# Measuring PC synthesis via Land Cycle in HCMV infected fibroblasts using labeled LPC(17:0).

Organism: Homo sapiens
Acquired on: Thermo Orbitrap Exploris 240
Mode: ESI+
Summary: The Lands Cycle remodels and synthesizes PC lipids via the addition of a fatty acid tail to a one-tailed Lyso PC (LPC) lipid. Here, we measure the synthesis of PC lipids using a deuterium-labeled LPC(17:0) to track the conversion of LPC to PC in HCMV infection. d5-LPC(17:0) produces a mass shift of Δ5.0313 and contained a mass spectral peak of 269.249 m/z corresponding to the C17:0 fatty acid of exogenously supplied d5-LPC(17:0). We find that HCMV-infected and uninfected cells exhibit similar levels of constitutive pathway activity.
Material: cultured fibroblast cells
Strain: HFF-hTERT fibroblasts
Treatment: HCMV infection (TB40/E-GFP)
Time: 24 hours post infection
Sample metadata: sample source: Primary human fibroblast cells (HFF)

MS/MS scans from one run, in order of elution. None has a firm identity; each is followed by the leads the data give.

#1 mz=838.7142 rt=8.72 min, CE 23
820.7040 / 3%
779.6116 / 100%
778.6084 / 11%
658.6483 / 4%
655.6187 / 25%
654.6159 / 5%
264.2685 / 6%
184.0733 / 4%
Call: The ion is C50H96NO8+. A better scan would help confirm this. The spectrum may be mixed.

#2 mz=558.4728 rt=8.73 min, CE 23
397.3312 / 100% C24H45O4+
388.3507 / 11%
369.2994 / 73% C22H41O4+
313.1558 / 11%
203.0812 / 11%
202.0780 / 45%
134.8488 / 11%
99.0334 / 12%
91.1105 / 11%
85.0827 / 11%
Call: C32H64NO6+; most likely C32H60O6 as [M+NH4]+. No structure assigned. A better scan would help confirm this.

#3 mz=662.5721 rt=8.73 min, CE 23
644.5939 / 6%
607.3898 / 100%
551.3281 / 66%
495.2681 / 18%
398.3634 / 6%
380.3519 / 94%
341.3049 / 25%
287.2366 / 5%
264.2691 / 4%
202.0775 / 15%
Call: The ion is C41H76NO5+. Some main peaks are unassigned, so the spectrum may be mixed.

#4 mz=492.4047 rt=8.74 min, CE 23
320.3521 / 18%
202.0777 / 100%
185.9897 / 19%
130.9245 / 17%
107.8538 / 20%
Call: Best ion formula, uncertain: C30H54NO4+.

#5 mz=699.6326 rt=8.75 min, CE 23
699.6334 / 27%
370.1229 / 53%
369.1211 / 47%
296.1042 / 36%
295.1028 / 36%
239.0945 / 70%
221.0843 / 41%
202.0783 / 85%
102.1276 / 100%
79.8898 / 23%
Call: Best ion formula, uncertain: C42H84NO6+. What was isolated is the M+1 isotope of that ion.

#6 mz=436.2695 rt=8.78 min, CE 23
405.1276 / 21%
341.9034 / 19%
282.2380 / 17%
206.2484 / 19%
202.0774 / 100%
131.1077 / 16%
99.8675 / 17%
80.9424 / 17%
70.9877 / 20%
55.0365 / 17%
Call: Best ion formula, uncertain: C24H38NO6+.

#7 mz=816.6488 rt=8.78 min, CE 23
185.0768 / 10%
184.0731 / 100% C5H15NO4P+
Call: C46H91NO8P+; most likely C46H90NO8P as [M+H]+. No structure assigned. Class: Glycerophospholipids. A better scan would help confirm this.

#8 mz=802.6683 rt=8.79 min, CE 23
802.6683 / 19% C46H93NO7P+ precursor
662.6158 / 4%
661.6123 / 100% C43H81O4+
202.0777 / 3%
184.0732 / 90% C5H15NO4P+
Call: Probably PC O-38:1, C46H92NO7P, as [M+H]+. The spectrum may be mixed.

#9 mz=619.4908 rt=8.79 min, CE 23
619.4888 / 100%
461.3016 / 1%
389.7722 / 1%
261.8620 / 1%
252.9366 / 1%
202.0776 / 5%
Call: Best ion formula, uncertain: C36H68NaO6+. Another ion of the same compound would help confirm this.

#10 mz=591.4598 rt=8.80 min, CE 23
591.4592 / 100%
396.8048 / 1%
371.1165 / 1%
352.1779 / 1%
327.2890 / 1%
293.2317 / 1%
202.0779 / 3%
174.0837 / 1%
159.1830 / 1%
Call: Best ion formula, uncertain: C34H64NaO6+. A better scan would help confirm this.

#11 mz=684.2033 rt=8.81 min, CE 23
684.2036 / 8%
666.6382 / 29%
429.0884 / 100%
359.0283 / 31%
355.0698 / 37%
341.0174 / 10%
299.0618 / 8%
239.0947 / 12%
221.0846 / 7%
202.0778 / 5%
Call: Likely siloxane background ion.

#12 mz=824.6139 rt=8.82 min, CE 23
824.6105 / 100% C45H88NNaO8P+ precursor
781.5710 / 59% C43H83NaO8P+ loss of C2H5N
765.5800 / 24% C45H82O7P+ loss of H6NNaO
683.5942 / 48% C43H80NaO4+
661.6107 / 16%
202.0776 / 16%
184.0733 / 61%
164.0083 / 53% C2H8NNaO4P+
120.9662 / 7%
102.1277 / 7% C6H16N+
Call: Best ion formula, uncertain: C45H88NNaO8P+.

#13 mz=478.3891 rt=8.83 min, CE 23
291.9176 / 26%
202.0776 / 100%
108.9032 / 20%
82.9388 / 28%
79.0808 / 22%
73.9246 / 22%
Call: Best ion formula, uncertain: C29H52NO4+. Some main peaks are unassigned, so the spectrum may be mixed. The spectrum may be mixed.

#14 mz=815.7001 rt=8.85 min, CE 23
815.7031 / 4% C47H96N2O6P+ precursor
184.0730 / 100% C5H15NO4P+
Call: C47H96N2O6P+; most likely C47H95N2O6P as [M+H]+. No structure assigned.

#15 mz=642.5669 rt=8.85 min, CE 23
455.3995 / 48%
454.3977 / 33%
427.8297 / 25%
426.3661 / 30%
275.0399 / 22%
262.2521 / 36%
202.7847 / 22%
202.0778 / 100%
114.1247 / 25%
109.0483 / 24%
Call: The ion is C38H76NO6+. A better scan would help confirm this.

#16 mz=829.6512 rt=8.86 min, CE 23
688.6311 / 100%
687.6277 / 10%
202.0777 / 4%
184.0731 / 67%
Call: The ion is C47H91NO8P+. What was isolated is the M+1 isotope of that ion.

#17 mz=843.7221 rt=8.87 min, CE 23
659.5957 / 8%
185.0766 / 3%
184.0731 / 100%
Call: Tentatively the lipid SM 44:2;O2 (C49H97N2O6P, [M+H]+). What was isolated is the M+2 isotope of that ion.

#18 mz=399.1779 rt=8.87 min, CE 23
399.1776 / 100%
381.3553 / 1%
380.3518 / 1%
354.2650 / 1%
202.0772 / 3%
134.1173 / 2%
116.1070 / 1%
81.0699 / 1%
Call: No confident formula. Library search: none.

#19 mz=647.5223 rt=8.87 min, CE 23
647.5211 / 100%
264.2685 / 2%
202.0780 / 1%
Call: The ion is C38H72NaO6+. Another ion of the same compound would help confirm this.

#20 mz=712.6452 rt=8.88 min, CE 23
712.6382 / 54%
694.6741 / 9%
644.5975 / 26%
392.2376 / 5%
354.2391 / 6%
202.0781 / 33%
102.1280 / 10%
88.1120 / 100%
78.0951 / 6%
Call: No confident formula. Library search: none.

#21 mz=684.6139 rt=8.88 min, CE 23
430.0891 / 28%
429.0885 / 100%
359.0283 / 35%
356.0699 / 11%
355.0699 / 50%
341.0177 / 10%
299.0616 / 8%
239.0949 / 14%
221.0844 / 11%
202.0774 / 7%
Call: Likely siloxane background ion. The spectrum may be mixed.

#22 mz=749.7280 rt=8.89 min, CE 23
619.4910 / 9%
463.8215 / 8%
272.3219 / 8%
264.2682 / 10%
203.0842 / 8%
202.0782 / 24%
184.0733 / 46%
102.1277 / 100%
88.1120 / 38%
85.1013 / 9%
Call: No confident formula. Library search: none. The spectrum may be mixed.

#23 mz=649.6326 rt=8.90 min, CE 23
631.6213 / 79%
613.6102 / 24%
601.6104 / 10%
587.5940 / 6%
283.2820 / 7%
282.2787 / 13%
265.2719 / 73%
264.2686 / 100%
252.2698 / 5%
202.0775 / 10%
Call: The ion is C42H82NO3+. What was isolated is the M+1 isotope of that ion.

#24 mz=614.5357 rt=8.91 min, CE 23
579.5366 / 14%
453.3936 / 63% C28H53O4+
425.3625 / 96% C26H49O4+
397.3311 / 42% C24H45O4+
369.2999 / 12% C22H41O4+
313.2743 / 16% C19H37O3+
266.2760 / 26%
265.2720 / 100%
264.2685 / 65% C18H34N+
202.0779 / 30%
Call: The ion is C36H72NO6+.

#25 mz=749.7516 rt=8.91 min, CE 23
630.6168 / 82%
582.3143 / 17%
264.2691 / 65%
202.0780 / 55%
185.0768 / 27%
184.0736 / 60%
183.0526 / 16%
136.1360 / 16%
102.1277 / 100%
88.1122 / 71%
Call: Ranked ion formulas (unconfirmed): C48H97N2O3+ (48% of fragment height). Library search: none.

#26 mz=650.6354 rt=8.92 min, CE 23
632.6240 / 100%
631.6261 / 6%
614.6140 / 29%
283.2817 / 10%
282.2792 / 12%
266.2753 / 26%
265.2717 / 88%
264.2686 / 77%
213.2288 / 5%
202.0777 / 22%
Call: Best ion formula, uncertain: C42H82NO3+. What was isolated is the M+2 isotope of that ion.

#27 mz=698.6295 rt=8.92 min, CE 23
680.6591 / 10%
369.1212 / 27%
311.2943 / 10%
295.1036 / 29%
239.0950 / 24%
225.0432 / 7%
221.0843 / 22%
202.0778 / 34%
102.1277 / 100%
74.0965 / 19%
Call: Best ion formula, uncertain: C42H84NO6+. A better scan would help confirm this. The spectrum may be mixed.

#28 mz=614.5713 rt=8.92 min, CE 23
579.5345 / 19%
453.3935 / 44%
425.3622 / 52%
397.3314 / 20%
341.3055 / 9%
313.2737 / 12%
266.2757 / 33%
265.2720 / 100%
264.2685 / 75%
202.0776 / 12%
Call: Best ion formula, uncertain: C37H76NO5+. Some main peaks are unassigned, so the spectrum may be mixed.

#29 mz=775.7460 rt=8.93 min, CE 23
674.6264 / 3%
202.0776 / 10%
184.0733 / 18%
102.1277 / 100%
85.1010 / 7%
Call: No confident formula. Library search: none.

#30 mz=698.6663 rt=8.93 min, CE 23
680.6512 / 11%
656.9871 / 6%
369.1223 / 21%
299.0609 / 8%
295.1029 / 22%
239.0953 / 21%
221.0844 / 13%
202.0775 / 24%
102.1277 / 100% C6H16N+
74.0964 / 19% C4H12N+
Call: Tentatively the lipid Cer 43:0;O4 (C43H87NO5, [M+H]+). A better scan would help confirm this. The spectrum may be mixed.
